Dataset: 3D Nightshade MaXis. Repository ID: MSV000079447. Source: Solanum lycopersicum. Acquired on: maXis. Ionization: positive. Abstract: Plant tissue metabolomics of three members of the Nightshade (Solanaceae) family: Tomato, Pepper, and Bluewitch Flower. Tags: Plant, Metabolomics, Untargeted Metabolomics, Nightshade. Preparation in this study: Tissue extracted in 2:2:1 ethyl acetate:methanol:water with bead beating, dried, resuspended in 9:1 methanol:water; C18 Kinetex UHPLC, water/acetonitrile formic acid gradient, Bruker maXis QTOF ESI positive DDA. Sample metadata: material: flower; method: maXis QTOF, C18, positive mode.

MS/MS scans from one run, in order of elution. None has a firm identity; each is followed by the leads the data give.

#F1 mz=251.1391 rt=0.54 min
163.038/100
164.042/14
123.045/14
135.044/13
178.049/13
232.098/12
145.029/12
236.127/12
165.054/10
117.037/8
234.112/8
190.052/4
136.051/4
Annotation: [M+H]+ of C13H18N2O3, probably Caffeoyl putrescin, NCCCCNC(=O)C=Cc1ccc(O)c(O)c1. Class: Cinnamic acids and derivatives. Confidence 0.84.
Annotated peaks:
  123.045 C7H7O2+
  135.044 C8H7O2+
  163.038 C9H7O3+ caffeoyl acylium
  165.054 C9H9O3+
  178.049 C9H8NO3+
  234.112 C13H16NO3+
Possible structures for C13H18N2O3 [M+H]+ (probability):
  Caffeoyl putrescin, NCCCCNC(=O)C=Cc1ccc(O)c(O)c1, p=0.84
  other, p=0.16

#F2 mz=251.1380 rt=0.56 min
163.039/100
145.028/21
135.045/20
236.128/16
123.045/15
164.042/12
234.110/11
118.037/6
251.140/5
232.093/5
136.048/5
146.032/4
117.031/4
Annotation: [M+H]+ of C13H18N2O3, probably Caffeoyl putrescin, NCCCCNC(=O)C=Cc1ccc(O)c(O)c1. Confidence 0.85.
Annotated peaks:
  123.045 C7H7O2+
  135.045 C8H7O2+
  163.039 C9H7O3+ caffeoyl acylium
  251.140 C13H19N2O3+ (precursor)
Possible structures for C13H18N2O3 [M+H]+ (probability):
  Caffeoyl putrescin, NCCCCNC(=O)C=Cc1ccc(O)c(O)c1, p=0.85
  other, p=0.15

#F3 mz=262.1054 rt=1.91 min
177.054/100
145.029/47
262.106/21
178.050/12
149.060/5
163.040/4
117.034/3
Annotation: Candidate ion formulas, none certain: C14H16NO4+ (score 0.53, explains 100%). If right, neutral C14H15NO4, [M+H]+. Under C14H16NO4+: fragment formulas: 178.050 C9H8NO3+, 177.054 C10H9O3+, 163.040 C9H7O3+, 149.060 C9H9O2+, 145.029 C9H5O2+. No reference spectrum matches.
